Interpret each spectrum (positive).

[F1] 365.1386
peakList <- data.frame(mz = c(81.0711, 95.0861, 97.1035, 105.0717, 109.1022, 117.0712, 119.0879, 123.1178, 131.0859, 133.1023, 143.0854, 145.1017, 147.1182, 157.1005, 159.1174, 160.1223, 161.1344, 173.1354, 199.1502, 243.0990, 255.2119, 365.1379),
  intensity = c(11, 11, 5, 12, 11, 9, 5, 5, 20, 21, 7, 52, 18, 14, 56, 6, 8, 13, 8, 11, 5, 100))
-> Tentative composition C22H21O5+. Elutes at 8.8 min.
Peak formulas, by exact mass: 81.0711 C6H9+; 95.0861 C7H11+; 97.1035 C7H13+; 105.0717 C8H9+; 109.1022 C8H13+; 117.0712 C9H9+; 119.0879 C9H11+; 131.0859 C10H11+; 133.1023 C10H13+; 143.0854 C11H11+; 145.1017 C11H13+; 147.1182 C11H15+; 157.1005 C12H13+; 159.1174 C12H15+; 365.1379 C22H21O5+ (precursor)

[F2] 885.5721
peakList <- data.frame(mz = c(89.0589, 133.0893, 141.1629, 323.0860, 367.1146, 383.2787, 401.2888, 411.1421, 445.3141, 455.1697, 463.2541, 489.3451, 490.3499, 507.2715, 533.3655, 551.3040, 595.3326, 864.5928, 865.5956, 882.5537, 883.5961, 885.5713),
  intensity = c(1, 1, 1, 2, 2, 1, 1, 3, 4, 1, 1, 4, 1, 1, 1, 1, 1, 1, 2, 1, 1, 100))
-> Low-mass fragments fit 141.1629 C10H21+, 89.0589 C4H9O2+. No formula scored well. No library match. Elutes at 8.8 min.

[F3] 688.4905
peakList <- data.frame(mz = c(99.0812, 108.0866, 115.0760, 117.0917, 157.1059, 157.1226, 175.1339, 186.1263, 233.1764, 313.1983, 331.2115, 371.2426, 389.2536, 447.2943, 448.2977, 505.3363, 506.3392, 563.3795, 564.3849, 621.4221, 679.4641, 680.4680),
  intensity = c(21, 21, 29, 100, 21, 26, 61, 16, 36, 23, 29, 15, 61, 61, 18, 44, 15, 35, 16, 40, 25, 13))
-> Tentative formulas, best first: C37H71NO8P+, score 0.31; C35H72NNaO8P+, score 0.24. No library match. Elutes at 9.1 min.

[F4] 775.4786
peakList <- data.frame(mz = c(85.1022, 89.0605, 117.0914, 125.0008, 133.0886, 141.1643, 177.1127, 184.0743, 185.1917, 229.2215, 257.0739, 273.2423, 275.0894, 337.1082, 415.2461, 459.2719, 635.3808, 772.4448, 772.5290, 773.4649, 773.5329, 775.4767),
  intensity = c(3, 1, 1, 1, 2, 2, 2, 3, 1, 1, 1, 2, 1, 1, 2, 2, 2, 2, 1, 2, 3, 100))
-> Low-mass fragments fit 141.1643 C10H21+, 89.0605 C4H9O2+, 85.1022 C6H13+. No formula scored well. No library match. Elutes at 8.8 min.

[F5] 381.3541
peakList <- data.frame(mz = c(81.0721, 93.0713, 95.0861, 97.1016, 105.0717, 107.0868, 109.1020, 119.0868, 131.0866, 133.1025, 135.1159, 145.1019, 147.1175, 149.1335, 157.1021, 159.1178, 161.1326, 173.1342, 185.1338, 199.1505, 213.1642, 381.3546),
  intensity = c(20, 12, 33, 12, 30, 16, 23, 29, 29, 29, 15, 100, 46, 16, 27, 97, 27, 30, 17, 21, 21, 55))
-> C28H45+; most likely C28H48O2 as [M+H-2H2O]+. No structure assigned. Elutes at 9.0 min.
Peak formulas, by exact mass: 81.0721 C6H9+; 93.0713 C7H9+; 95.0861 C7H11+; 97.1016 C7H13+; 105.0717 C8H9+; 107.0868 C8H11+; 109.1020 C8H13+; 119.0868 C9H11+; 131.0866 C10H11+; 133.1025 C10H13+; 135.1159 C10H15+; 145.1019 C11H13+; 147.1175 C11H15+; 149.1335 C11H17+; 157.1021 C12H13+; 159.1178 C12H15+; 161.1326 C12H17+; 173.1342 C13H17+; 185.1338 C14H17+ (C14H28 lost); 199.1505 C15H19+ (C13H26 lost); 213.1642 C16H21+ (C12H24 lost); 381.3546 C28H45+ (precursor)

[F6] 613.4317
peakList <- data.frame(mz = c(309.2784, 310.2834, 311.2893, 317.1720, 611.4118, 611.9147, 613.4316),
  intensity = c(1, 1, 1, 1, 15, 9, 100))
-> Ion formula C32H62NaO9+; adduct and structure open. This ion alone may not settle the call. Elutes at 8.5 min.

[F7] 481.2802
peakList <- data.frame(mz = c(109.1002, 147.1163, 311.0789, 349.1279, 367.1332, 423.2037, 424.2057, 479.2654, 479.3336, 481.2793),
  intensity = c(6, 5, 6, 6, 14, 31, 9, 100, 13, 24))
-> Tentative composition C32H37N2O2+. This scan alone may not settle the call. Elutes at 8.3 min.

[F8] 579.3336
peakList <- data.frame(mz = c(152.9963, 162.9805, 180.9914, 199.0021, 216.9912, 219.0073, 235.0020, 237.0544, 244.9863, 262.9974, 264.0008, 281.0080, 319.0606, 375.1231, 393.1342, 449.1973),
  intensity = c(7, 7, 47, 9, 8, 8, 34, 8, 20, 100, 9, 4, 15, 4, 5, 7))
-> C28H52O10P+; most likely C28H51O10P as [M+H]+. No structure assigned. This scan alone may not settle the call. Elutes at 8.3 min.
Peak formulas, by exact mass: 152.9963 C3H6O5P+; 162.9805 C4H4O5P+; 180.9914 C4H6O6P+; 216.9912 C7H6O6P+; 244.9863 C8H6O7P+; 393.1342 C16H26O9P+ (C12H26O lost); 449.1973 C20H34O9P+ (C8H18O lost)
Candidates for C28H51O10P [M+H]+, with the chance of each: CCCCOC(=O)CC(C(=O)OCCCC)P(=O)(OCCCC)C(CC(=O)OCCCC)C(=O)OCCCC (in silico), p=0.13; none of these, p=0.87

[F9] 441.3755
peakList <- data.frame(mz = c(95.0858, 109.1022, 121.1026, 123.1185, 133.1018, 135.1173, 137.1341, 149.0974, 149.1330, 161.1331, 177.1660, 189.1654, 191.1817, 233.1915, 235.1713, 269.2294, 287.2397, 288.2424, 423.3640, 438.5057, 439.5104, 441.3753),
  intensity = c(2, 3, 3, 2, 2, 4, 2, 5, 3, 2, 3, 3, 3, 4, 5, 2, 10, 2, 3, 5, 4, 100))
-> Likely 11-oxo-alpha-amyrin, CC1CCC2(C)CCC3(C)C(=CC(=O)C4C5(C)CCC(O)C(C)(C)C5CCC43C)C2C1C or a close isomer (C30H48O2, [M+H]+). Elutes at 9.0 min.
Peak formulas, by exact mass: 95.0858 C7H11+; 109.1022 C8H13+; 121.1026 C9H13+; 123.1185 C9H15+; 133.1018 C10H13+; 135.1173 C10H15+; 137.1341 C10H17+; 149.0974 C10H13O+; 149.1330 C11H17+; 161.1331 C12H17+; 177.1660 C13H21+; 189.1654 C14H21+; 191.1817 C14H23+; 233.1915 C16H25O+; 235.1713 C15H23O2+; 269.2294 C20H29+ (C10H20O2 lost); 287.2397 C20H31O+ (C10H18O lost); 423.3640 C30H47O+ (H2O lost); 441.3753 C30H49O2+ (precursor)
Candidates for C30H48O2 [M+H]+, with the chance of each: 11-oxo-alpha-amyrin, CC1CCC2(C)CCC3(C)C(=CC(=O)C4C5(C)CCC(O)C(C)(C)C5CCC43C)C2C1C, p=0.21; 11-oxo-beta-amyrin, CC1(C)CCC2(C)CCC3(C)C(=CC(=O)C4C5(C)CCC(O)C(C)(C)C5CCC43C)C2C1, p=0.15; none of these, p=0.64

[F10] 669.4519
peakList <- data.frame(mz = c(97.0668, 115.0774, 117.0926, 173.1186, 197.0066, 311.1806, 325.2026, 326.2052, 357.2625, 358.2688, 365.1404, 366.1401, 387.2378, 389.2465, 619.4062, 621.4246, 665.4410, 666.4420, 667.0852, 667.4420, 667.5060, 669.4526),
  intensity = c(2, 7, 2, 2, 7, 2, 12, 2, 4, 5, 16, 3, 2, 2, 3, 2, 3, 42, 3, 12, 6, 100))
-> Tentative composition C35H67NaO8P+. This ion alone may not settle the call. Elutes at 9.0 min.

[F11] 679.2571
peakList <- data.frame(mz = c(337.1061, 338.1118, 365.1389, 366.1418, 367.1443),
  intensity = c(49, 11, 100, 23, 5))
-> Tentative formulas, best first: C33H43O15+, score 0.33; C31H44NaO15+, score 0.12. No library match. Elutes at 8.9 min.

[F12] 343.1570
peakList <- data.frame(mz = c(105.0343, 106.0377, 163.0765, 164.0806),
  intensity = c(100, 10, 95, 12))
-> Tentatively Di(propylene glycol) dibenzoate, CC(COCC(C)OC(=O)c1ccccc1)OC(=O)c1ccccc1 (C20H22O5, [M+H]+). Likely class: Benzene and substituted derivatives. Elutes at 8.3 min.
Peak formulas, by exact mass: 105.0343 C7H5O+; 163.0765 C10H11O2+ (C10H12O3 lost)
Candidates for C20H22O5 [M+H]+, with the chance of each: Di(propylene glycol) dibenzoate, CC(COCC(C)OC(=O)c1ccccc1)OC(=O)c1ccccc1, p=0.61; 2-(2-benzoyloxypropoxy)propyl benzoate, CC(COC(=O)c1ccccc1)OCC(C)OC(=O)c1ccccc1, p=0.11; 3-(3-benzoyloxypropoxy)propyl benzoate, O=C(OCCCOCCCOC(=O)c1ccccc1)c1ccccc1, p=0.10; 2-(1-benzoyloxypropan-2-yloxy)propyl benzoate, CC(COC(=O)c1ccccc1)OC(C)COC(=O)c1ccccc1, p=0.09; none of these, p=0.09

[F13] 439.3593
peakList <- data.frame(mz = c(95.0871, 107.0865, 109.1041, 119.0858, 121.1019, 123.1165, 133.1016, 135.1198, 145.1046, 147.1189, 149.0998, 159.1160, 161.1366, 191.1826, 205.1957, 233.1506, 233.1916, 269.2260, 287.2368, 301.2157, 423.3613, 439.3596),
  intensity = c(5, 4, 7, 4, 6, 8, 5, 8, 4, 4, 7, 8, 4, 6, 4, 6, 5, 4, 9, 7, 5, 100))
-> C30H47O2+; most likely C30H46O2 as [M+H]+. No structure assigned. Likely class: Prenol lipids. This scan alone may not settle the call. Elutes at 9.2 min.
Peak formulas, by exact mass: 95.0871 C7H11+; 107.0865 C8H11+; 119.0858 C9H11+; 121.1019 C9H13+; 123.1165 C9H15+; 133.1016 C10H13+; 147.1189 C11H15+; 191.1826 C14H23+; 205.1957 C15H25+; 233.1916 C16H25O+; 269.2260 C20H29+ (C10H18O2 lost); 287.2368 C20H31O+ (C10H16O lost); 301.2157 C20H29O2+ (C10H18 lost); 439.3596 C30H47O2+ (precursor)
Candidates for C30H46O2 [M+H]+, with the chance of each: Olean-12-ene-3,11-dione, CC1(C)CCC2(C)CCC3(C)C(=CC(=O)C4C5(C)CCC(=O)C(C)(C)C5CCC43C)C2C1, p=0.07; CC1(CO)CCC2(C)CCC3(C)C(=CC(=O)C4C5(C)CC=CC(C)(C)C5CCC43C)C2C1, p=0.03; CC1CCC2(C)CCC3(C)C(=CC(=O)C4C5(C)CCC(=O)C(C)(C)C5CCC43C)C2C1C, p=0.03; none of these, p=0.87

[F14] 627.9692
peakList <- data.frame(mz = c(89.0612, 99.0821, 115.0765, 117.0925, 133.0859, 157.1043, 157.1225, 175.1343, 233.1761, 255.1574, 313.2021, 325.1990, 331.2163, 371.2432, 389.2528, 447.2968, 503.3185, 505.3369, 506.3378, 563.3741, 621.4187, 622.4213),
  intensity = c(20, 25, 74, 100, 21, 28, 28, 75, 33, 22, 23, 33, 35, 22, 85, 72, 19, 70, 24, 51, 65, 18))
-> Low-mass fragments fit 89.0612 C4H9O2+. No formula scored well. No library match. Elutes at 8.7 min.

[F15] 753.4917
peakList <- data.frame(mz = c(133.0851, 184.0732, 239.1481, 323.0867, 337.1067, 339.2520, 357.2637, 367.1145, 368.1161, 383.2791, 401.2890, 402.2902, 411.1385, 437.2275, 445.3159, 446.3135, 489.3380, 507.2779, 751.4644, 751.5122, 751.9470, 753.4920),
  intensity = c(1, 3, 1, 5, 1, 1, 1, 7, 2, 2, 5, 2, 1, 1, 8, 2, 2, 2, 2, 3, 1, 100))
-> Tentative formulas, best first: C45H69O9+, score 0.18. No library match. Elutes at 8.6 min.

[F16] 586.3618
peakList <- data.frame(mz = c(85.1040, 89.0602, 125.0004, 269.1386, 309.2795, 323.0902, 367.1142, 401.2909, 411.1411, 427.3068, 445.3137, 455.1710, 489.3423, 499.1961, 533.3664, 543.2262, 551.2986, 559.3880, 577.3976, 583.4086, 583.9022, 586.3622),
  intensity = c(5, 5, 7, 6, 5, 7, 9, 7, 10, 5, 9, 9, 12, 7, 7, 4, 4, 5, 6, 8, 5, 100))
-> Low-mass fragments fit 89.0602 C4H9O2+. No formula scored well. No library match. Elutes at 8.6 min.

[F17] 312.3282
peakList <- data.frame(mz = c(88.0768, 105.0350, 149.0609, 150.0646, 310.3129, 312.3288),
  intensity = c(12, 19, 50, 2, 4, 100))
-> Ion formula C20H42NO+; adduct and structure open. This scan alone may not settle the call. Elutes at 8.9 min.

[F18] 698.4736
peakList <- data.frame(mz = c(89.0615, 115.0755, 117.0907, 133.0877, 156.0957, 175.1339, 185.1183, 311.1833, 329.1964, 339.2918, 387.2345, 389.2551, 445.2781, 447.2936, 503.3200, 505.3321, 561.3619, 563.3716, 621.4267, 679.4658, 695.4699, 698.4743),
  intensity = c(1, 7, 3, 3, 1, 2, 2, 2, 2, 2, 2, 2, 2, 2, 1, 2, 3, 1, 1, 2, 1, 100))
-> C38H69NO8P+; most likely C38H68NO8P as [M+H]+. No structure assigned. This scan alone may not settle the call. Elutes at 9.1 min.
Peak formulas, by exact mass: 115.0755 C6H11O2+; 117.0907 C6H13O2+; 175.1339 C9H19O3+; 185.1183 C10H17O3+; 311.1833 C24H23+; 339.2918 C21H39O3+; 387.2345 C20H36O5P+; 503.3200 C26H48O7P+ (C12H21NO lost); 505.3321 C26H50O7P+ (C12H19NO lost); 561.3619 C29H54O8P+ (C9H15N lost); 563.3716 C29H56O8P+ (C9H13N lost); 698.4743 C38H69NO8P+ (precursor)

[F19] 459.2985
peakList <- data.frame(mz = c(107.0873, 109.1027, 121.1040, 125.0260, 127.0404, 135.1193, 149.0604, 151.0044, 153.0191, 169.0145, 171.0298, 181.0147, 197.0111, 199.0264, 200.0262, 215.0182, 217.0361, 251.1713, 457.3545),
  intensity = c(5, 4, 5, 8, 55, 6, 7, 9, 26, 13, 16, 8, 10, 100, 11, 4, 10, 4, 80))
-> C24H43O8+; most likely C24H42O8 as [M+H]+. No structure assigned. This scan alone may not settle the call. Elutes at 8.3 min.
Peak formulas, by exact mass: 107.0873 C8H11+; 109.1027 C8H13+; 125.0260 C6H5O3+; 127.0404 C6H7O3+; 135.1193 C10H15+; 149.0604 C9H9O2+; 153.0191 C7H5O4+; 169.0145 C7H5O5+; 171.0298 C7H7O5+; 181.0147 C8H5O5+; 197.0111 C8H5O6+; 199.0264 C8H7O6+; 215.0182 C8H7O7+; 217.0361 C8H9O7+
Candidates for C24H42O8 [M+H]+, with the chance of each: tetrabutyl butane-1,2,3,4-tetracarboxylate, CCCCOC(=O)CC(C(=O)OCCCC)C(CC(=O)OCCCC)C(=O)OCCCC, p=0.30; tetrakis(2-methylpropyl) butane-1,2,3,4-tetracarboxylate, CC(C)COC(=O)CC(C(=O)OCC(C)C)C(CC(=O)OCC(C)C)C(=O)OCC(C)C, p=0.10; tetrabutan-2-yl butane-1,2,3,4-tetracarboxylate, CCC(C)OC(=O)CC(C(=O)OC(C)CC)C(CC(=O)OC(C)CC)C(=O)OC(C)CC, p=0.04; tetratert-butyl butane-1,2,3,4-tetracarboxylate, CC(C)(C)OC(=O)CC(C(=O)OC(C)(C)C)C(CC(=O)OC(C)(C)C)C(=O)OC(C)(C)C, p=0.03; none of these, p=0.53

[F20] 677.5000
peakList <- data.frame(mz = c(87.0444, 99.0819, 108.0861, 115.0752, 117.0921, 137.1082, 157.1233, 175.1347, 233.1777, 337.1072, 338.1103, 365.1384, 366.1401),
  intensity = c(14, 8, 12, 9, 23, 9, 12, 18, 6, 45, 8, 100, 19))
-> Tentative composition C37H70N2NaO7+. This scan alone may not settle the call. Elutes at 9.0 min.

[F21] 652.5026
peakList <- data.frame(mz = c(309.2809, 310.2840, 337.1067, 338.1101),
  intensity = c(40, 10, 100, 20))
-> Ion formula C34H70NO10+; adduct and structure open. Elutes at 8.5 min.

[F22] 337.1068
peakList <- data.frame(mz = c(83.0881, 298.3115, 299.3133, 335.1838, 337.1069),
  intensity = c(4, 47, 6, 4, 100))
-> Tentative composition C18H18NaO5+. This scan alone may not settle the call. Elutes at 9.1 min.

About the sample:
Species: Homo sapiens
MS platform: maXis
Preparation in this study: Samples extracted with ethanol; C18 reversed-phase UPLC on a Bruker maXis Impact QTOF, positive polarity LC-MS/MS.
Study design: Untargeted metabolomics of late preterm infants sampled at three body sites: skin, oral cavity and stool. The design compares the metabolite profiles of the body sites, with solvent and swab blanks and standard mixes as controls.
Method: C18 RP-UPLC maXis Impact positive mode
Clinical group: healthy late preterm infant
Material: oral cavity swab
